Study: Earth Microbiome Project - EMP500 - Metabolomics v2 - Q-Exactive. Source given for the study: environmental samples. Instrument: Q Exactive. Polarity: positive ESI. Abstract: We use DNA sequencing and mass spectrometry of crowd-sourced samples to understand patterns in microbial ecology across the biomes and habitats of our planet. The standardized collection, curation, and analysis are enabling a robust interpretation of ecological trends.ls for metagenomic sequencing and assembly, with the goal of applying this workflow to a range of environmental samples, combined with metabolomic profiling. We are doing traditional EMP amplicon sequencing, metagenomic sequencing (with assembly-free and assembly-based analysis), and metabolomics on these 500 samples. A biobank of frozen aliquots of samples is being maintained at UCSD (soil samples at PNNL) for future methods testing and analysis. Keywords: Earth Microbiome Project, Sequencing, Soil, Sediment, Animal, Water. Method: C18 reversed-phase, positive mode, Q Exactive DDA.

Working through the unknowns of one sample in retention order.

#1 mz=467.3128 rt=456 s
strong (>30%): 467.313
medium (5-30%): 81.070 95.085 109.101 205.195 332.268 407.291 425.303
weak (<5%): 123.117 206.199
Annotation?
Neutral losses: C2H2O to 425.303, C2H4O2 to 407.291. Ion formula probably C28H44NaO4+. Another ion of the same compound would help confirm this. Estimated probability 0.61.

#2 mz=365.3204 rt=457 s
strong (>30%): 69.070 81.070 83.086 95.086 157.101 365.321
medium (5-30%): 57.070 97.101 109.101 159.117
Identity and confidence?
Likely formula C27H44O2 ([M+H-2H2O]+, ion C27H41+). Class: Steroids and steroid derivatives. Estimated probability 0.81.

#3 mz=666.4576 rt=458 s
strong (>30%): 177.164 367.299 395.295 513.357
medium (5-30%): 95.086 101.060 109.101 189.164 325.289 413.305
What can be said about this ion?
Likely formula C37H60O9 ([M+NH4]+, ion C37H64NO9+). Estimated probability 0.97.

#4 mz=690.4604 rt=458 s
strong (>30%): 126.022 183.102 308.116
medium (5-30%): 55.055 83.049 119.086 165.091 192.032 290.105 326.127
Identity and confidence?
Ion formula probably C36H68NO9S+. Another ion of the same compound would help confirm this. Estimated probability 0.69.

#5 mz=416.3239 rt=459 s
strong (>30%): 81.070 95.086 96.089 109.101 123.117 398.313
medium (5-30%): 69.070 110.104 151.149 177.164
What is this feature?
Neutral losses: H2O to 398.313. Ion formula C27H43O3+; adduct and structure open. What was isolated is the M+1 isotope of that ion. Estimated probability 0.97.

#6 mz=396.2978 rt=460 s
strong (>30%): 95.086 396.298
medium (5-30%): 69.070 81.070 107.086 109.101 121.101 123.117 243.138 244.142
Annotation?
Small ions: 109.101 C8H13+, 107.086 C8H11+, 95.086 C7H11+, 81.070 C6H9+, 69.070 C5H9+. No confident formula. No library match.

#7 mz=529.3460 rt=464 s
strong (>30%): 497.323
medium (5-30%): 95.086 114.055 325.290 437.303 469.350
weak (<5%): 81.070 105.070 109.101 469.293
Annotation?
Small ions: 114.055 C5H8NO2+, 95.086 C7H11+. No confident formula. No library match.

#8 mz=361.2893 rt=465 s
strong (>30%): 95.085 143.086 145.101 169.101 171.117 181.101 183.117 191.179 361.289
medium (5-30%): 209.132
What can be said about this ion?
Ion formula probably C27H37+. Another ion of the same compound would help confirm this. Estimated probability 0.60.

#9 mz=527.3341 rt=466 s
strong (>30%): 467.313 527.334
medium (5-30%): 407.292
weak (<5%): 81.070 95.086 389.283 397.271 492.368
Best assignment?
Neutral losses: C2H4O2 to 467.313. Tentatively CCOC(=O)CCC(C)C1CCC2C3CC(OC(C)=O)C4CC(OC(C)=O)CCC4(C)C3CCC12C or a related isomer (C30H48O6, [M+Na]+). Estimated probability 0.57.
Structure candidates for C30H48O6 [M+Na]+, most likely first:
  CC(=O)OCCCC(C)C1CCC2C3CC(OC(C)=O)C4CC(OC(C)=O)CCC4(C)C3CCC12C, p=0.15
  CCOC(=O)CCC(C)C1CCC2C3CC(OC(C)=O)C4CC(OC(C)=O)CCC4(C)C3CCC12C, p=0.12
  CCOC(=O)CCC(C)C1CCC2C3C(OC(C)=O)CC4CC(OC(C)=O)CCC4(C)C3CCC12C, p=0.04
  none of these, p=0.69

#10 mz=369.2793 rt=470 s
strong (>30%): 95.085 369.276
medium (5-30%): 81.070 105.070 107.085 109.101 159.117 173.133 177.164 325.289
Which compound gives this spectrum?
Neutral losses: CO2 to 325.289. Small ions: 173.133 C13H17+, 159.117 C12H15+, 109.101 C8H13+, 107.085 C8H11+, 105.070 C8H9+, 95.085 C7H11+, 81.070 C6H9+. Tentative formulas, best first: C25H37O2+, score 0.56. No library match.

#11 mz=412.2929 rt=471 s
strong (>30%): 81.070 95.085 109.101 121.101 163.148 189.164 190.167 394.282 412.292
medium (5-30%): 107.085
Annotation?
Neutral losses: H2O to 394.282. Ion formula probably C27H39O3+. What was isolated is the M+1 isotope of that ion. Estimated probability 0.87.

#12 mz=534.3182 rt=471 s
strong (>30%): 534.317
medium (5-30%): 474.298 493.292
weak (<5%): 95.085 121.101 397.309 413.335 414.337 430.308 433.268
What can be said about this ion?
Neutral losses: C2H4O2 to 474.298. No confident formula. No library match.

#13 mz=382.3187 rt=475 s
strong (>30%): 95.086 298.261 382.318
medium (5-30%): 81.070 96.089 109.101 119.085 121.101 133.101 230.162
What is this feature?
Ion formula probably C27H41O+. What was isolated is the M+1 isotope of that ion. Estimated probability 0.57.

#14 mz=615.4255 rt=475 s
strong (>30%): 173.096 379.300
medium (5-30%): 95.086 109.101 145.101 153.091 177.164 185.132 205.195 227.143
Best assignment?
Likely formula C37H58O7 ([M+H]+, ion C37H59O7+). Estimated probability 0.81.

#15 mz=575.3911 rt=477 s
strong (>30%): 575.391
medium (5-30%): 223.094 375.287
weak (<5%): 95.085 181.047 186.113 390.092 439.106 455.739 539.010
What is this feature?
Ion formula probably C32H56NaO7+. Another ion of the same compound would help confirm this. Estimated probability 0.62.

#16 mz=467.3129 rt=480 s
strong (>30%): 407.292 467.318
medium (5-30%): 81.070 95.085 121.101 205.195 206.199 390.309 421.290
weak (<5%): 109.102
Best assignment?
Neutral losses: C2H4O2 to 407.292. Small ions: 109.102 C8H13+, 95.085 C7H11+, 81.070 C6H9+. Tentative formulas, best first: C23H48O7P+, score 0.63; C28H44NaO4+, score 0.13. If right, neutral C23H47O7P, [M+H]+. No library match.

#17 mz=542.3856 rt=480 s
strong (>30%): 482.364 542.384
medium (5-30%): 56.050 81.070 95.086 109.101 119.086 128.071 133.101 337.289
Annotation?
Neutral losses: C2H4O2 to 482.364. Small ions: 128.071 C6H10NO2+, 119.086 C9H11+, 109.101 C8H13+, 95.086 C7H11+, 81.070 C6H9+. No confident formula. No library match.

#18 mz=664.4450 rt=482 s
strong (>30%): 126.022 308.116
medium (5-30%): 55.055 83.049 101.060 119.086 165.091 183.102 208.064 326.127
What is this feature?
Small ions: 165.091 C10H13O2+, 119.086 C9H11+, 101.060 C5H9O2+, 83.049 C5H7O+. Tentative formulas, best first: C34H66NO9S+, score 0.09. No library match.

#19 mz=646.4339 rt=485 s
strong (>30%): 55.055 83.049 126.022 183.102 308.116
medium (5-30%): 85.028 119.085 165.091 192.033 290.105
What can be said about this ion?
Small ions: 165.091 C10H13O2+, 119.085 C9H11+, 85.028 C4H5O2+, 83.049 C5H7O+. Tentative formulas, best first: C34H64NO8S+, score 0.11. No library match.

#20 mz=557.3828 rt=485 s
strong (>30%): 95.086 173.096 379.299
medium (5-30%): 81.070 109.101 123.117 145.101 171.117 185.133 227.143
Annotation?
Assigned ions: 379.299 C27H39O+, 227.143 C16H19O+, 173.096 C12H13O+, 145.101 C11H13+, 109.101 C8H13+, 95.086 C7H11+. Likely formula C34H52O6 ([M+H]+, ion C34H53O6+). Class: Prenol lipids. Estimated probability 0.82.

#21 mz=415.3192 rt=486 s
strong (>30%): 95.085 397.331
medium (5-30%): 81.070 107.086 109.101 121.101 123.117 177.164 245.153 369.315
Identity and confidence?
Ion formula probably C27H43O3+. A better scan would help confirm this. Estimated probability 0.88.

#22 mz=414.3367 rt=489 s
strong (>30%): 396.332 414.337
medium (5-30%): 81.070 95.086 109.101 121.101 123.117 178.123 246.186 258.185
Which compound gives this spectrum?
Fragments: 109.101 C8H13+, 95.086 C7H11+. Ion formula probably C27H44NO2+. Estimated probability 0.61.

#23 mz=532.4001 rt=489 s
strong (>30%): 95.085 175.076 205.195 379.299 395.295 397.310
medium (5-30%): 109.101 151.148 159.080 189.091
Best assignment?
Ion formula probably C32H54NO5+. A better scan would help confirm this. Estimated probability 0.81.
Structure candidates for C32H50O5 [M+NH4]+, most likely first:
  Alisol B 23-acetate, CC(=O)OC(CC(C)C1=C2CC(O)C3C4(C)CCC(=O)C(C)(C)C4CCC3(C)C2(C)CC1)C1OC1(C)C, p=0.16
  none of these, p=0.84

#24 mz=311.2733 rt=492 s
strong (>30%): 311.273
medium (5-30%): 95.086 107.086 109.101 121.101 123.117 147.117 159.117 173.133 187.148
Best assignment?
Ion formula probably C23H35+. A better scan would help confirm this. Estimated probability 0.76.

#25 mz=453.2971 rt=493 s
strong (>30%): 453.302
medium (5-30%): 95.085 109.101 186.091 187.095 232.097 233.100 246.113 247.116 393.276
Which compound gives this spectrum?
Neutral losses: C2H4O2 to 393.276. Small ions: 109.101 C8H13+, 95.085 C7H11+. No confident formula. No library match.

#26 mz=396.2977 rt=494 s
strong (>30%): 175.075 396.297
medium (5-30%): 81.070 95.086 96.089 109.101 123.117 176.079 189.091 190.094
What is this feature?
Small ions: 109.101 C8H13+, 95.086 C7H11+, 81.070 C6H9+. No confident formula. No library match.

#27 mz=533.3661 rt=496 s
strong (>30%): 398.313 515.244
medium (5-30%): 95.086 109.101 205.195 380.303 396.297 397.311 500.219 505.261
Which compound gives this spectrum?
Small ions: 109.101 C8H13+, 95.086 C7H11+. No confident formula. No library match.

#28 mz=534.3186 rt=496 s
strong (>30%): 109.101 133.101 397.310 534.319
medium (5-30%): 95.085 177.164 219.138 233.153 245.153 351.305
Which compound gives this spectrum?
Likely formula C31H45NO5 ([M+Na]+, ion C31H45NNaO5+). Another ion of the same compound would help confirm this. Estimated probability 0.80.

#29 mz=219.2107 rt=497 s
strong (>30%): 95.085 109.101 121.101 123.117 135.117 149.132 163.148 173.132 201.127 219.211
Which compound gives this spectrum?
Neutral losses: C4H8 to 163.148. Main product ions: 149.132 C11H17+, 109.101 C8H13+. Ion formula C16H27+; adduct and structure open. Estimated probability 1.00.

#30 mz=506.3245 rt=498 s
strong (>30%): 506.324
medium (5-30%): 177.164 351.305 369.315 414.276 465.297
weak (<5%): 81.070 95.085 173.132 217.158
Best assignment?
Ion formula probably C30H45NNaO4+. Another ion of the same compound would help confirm this. Estimated probability 0.79.

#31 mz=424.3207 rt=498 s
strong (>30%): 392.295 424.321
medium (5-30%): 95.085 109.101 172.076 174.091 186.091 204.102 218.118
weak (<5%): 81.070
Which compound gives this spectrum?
Neutral losses: CH4O to 392.295. Likely formula C28H41NO2 ([M+H]+, ion C28H42NO2+). Estimated probability 0.82.

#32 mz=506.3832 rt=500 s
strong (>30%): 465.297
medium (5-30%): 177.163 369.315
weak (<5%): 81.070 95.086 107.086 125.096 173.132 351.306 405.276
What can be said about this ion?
Assigned ions: 369.315 C26H41O+, 177.163 C13H21+. Ion formula probably C30H52NO5+. Some main peaks are unassigned, so the spectrum may be mixed.

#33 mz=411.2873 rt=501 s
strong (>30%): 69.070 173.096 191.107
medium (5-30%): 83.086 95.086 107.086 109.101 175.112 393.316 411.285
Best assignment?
Ion formula probably C25H40NaO3+. Another ion of the same compound would help confirm this. Estimated probability 0.88.

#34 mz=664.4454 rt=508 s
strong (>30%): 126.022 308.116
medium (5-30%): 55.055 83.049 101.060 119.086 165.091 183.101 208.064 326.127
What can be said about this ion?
Small ions: 165.091 C10H13O2+, 119.086 C9H11+, 101.060 C5H9O2+, 83.049 C5H7O+. No confident formula. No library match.
